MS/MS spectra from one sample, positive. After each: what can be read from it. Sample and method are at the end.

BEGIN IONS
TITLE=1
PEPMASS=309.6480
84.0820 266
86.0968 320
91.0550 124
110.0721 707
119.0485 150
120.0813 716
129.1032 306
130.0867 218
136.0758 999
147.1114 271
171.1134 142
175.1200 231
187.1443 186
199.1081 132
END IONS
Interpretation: By mass alone: 86.0968 C5H12N+. Commonly read as 86.0968 (leucine or isoleucine immonium), though other structures fit. Observed at 156 s.

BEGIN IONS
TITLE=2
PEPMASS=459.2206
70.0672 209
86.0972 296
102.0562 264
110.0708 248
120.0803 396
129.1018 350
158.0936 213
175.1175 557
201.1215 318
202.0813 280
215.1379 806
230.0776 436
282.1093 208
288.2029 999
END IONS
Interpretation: By mass alone: 110.0708 C5H8N3+. Commonly read as 110.0708 (histidine immonium), though other structures fit. Observed at 155 s.

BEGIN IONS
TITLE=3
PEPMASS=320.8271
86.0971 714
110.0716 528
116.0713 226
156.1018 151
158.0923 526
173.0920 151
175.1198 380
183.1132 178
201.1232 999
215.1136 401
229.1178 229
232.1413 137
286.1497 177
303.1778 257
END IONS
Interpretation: By mass alone: 116.0713 C5H10NO2+. Observed at 159 s.

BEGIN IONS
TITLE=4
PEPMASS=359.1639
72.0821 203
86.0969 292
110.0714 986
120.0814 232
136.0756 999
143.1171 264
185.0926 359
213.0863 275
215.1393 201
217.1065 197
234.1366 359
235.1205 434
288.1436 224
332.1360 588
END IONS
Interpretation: By mass alone: 110.0714 C5H8N3+, 86.0969 C5H12N+. Commonly read as 110.0714 (histidine immonium), 86.0969 (leucine or isoleucine immonium), though other structures fit. Observed at 150 s.

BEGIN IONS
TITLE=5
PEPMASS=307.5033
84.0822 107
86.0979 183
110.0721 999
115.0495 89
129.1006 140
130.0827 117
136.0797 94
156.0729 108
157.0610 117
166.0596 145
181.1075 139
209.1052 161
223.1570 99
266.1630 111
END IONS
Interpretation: Not annotated. Observed at 49 s.

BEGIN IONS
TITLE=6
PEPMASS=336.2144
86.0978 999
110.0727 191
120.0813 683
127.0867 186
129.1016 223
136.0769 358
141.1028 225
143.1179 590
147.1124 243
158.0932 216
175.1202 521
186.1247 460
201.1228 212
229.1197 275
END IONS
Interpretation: By mass alone: 143.1179 C7H15N2O+, 141.1028 C7H13N2O+, 127.0867 C6H11N2O+. Observed at 180 s.

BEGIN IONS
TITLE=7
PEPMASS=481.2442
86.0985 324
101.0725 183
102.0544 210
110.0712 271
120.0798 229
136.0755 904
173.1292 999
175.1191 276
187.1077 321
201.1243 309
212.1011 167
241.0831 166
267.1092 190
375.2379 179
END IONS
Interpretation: By mass alone: 110.0712 C5H8N3+, 102.0544 C4H8NO2+. Commonly read as 110.0712 (histidine immonium), though other structures fit. Observed at 159 s.

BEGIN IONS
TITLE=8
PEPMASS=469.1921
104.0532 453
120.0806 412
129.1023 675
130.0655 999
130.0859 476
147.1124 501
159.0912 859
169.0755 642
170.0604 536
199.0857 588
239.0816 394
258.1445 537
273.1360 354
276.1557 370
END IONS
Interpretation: By mass alone: 159.0912 C10H11N2+, 130.0655 C9H8N+. Commonly read as 159.0912 (tryptophan immonium), 130.0655 (indole methylene), though other structures fit. Observed at 168 s.

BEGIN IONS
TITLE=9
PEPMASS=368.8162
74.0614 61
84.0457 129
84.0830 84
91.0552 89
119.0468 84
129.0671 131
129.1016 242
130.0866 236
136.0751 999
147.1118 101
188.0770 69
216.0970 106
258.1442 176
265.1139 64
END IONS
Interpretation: By mass alone: 130.0866 C6H12NO2+. Observed at 85 s.

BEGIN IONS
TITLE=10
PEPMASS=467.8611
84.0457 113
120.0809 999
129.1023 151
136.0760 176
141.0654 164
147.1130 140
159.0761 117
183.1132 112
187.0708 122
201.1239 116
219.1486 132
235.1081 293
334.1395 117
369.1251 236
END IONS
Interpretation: By mass alone: 159.0761 C6H11N2O3+, 141.0654 C6H9N2O2+. Observed at 166 s.

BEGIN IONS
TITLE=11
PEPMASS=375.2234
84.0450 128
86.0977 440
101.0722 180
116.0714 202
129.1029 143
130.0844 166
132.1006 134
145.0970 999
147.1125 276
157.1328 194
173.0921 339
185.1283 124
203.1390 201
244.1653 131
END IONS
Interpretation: By mass alone: 173.0921 C7H13N2O3+, 145.0970 C6H13N2O2+, 84.0450 C4H6NO+. Observed at 62 s.

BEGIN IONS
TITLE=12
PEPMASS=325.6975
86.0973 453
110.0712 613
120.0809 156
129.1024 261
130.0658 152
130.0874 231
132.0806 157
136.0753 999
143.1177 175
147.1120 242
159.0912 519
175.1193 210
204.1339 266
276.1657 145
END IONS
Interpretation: By mass alone: 110.0712 C5H8N3+. Commonly read as 110.0712 (histidine immonium), though other structures fit. Observed at 172 s.

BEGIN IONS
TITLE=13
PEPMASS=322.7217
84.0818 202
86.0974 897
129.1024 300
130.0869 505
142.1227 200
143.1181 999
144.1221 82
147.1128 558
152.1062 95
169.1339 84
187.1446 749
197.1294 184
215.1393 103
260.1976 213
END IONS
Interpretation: No annotation. Observed at 196 s.

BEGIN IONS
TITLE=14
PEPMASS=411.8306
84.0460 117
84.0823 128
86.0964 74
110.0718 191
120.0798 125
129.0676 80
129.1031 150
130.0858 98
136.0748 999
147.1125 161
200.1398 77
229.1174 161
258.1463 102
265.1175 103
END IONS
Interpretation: By mass alone: 86.0964 C5H12N+. Observed at 144 s.

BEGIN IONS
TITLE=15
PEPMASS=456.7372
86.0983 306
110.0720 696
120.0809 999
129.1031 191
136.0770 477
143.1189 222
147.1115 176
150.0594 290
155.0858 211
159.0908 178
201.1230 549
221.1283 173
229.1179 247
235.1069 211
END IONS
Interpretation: By mass alone: 159.0908 C10H11N2+, 155.0858 C12H11+. Commonly read as 159.0908 (tryptophan immonium), though other structures fit. Observed at 208 s.

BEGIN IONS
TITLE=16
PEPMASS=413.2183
86.0977 182
110.0723 59
120.0815 999
121.0835 98
136.0750 82
143.1183 106 C7H15N2O+
157.1332 244 C8H17N2O+
158.0938 77
165.1019 68 C9H13N2O+
175.1181 136 C6H15N4O2+
185.1284 160 C9H17N2O2+
185.1656 69 C10H21N2O+
214.1568 61
286.1406 69
END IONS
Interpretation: Likely formula C22H28N4O4 ([M+H]+, ion C22H29N4O4+). Likely class: Carboxylic acids and derivatives. Confidence 0.80. Observed at 209 s.

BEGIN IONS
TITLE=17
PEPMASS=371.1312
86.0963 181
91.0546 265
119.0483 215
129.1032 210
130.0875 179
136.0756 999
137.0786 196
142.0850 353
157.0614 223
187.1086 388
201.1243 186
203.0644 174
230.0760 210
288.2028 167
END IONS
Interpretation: By mass alone: 91.0546 C7H7+, 86.0963 C5H12N+. Commonly read as 91.0546 (benzyl or tropylium), 86.0963 (leucine or isoleucine immonium), though other structures fit. Observed at 53 s.

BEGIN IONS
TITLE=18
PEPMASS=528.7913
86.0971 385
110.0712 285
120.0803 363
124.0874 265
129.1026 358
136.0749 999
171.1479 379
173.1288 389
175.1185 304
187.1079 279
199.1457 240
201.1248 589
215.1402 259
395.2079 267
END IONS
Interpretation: By mass alone: 110.0712 C5H8N3+, 86.0971 C5H12N+. Commonly read as 110.0712 (histidine immonium), 86.0971 (leucine or isoleucine immonium), though other structures fit. Observed at 200 s.

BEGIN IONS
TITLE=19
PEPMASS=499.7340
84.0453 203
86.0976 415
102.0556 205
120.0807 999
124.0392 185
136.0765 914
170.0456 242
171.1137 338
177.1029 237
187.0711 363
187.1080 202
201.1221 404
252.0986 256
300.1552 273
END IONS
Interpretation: By mass alone: 124.0392 C6H6NO2+, 102.0556 C4H8NO2+. Observed at 194 s.

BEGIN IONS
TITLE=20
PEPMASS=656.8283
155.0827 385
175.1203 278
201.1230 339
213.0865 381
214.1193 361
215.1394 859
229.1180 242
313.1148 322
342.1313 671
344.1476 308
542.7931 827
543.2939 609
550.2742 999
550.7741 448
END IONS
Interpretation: Unassigned. Observed at 178 s.

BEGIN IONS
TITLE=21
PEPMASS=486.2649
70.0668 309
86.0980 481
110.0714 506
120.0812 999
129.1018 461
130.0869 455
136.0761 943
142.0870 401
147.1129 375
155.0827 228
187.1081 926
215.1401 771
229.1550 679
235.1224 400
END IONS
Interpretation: By mass alone: 130.0869 C6H12NO2+. Observed at 206 s.

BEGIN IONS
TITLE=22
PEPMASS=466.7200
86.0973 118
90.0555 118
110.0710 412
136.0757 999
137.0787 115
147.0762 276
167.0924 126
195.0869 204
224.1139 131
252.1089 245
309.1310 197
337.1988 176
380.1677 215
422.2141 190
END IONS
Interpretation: By mass alone: 147.0762 C5H11N2O3+, 110.0710 C5H8N3+, 90.0555 C3H8NO2+. Commonly read as 110.0710 (histidine immonium), though other structures fit. Observed at 136 s.

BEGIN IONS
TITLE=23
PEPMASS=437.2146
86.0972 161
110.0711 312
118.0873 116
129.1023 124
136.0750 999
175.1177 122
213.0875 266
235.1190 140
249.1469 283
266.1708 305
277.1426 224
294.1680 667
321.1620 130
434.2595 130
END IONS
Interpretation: By mass alone: 110.0711 C5H8N3+. Commonly read as 110.0711 (histidine immonium), though other structures fit. Observed at 149 s.

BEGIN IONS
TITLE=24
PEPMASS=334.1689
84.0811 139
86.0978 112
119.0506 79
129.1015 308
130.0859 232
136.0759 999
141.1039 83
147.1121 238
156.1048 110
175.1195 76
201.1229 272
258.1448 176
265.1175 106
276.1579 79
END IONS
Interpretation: By mass alone: 84.0811 C5H10N+. Observed at 82 s.

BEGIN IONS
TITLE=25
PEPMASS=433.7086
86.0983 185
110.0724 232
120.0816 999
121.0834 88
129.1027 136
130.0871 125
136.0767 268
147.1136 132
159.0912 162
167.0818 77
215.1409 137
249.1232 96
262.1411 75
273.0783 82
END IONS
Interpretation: By mass alone: 167.0818 C8H11N2O2+, 159.0912 C10H11N2+. Commonly read as 159.0912 (tryptophan immonium), though other structures fit. Observed at 211 s.

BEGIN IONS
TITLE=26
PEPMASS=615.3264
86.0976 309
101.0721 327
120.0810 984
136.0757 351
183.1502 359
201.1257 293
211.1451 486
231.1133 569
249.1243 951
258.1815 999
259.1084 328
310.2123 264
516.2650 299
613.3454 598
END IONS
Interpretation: Unassigned. Observed at 205 s.

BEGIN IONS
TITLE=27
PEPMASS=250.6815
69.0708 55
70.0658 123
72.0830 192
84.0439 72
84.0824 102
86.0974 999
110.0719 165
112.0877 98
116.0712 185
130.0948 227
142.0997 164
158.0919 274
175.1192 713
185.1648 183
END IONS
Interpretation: No annotation. Observed at 134 s.

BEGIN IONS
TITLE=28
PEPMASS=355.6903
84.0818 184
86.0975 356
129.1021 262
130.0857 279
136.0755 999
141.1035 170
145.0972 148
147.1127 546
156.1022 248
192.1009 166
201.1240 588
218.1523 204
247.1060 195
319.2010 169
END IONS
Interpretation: By mass alone: 145.0972 C6H13N2O2+. Observed at 125 s.

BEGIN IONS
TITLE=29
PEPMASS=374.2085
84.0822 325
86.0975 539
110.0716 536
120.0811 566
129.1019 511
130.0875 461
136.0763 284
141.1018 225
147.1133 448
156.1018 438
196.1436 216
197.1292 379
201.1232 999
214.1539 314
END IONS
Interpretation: By mass alone: 156.1018 C8H14NO2+. Observed at 179 s.

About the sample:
Sample origin: Mus musculus
Instrument: impact
Sample: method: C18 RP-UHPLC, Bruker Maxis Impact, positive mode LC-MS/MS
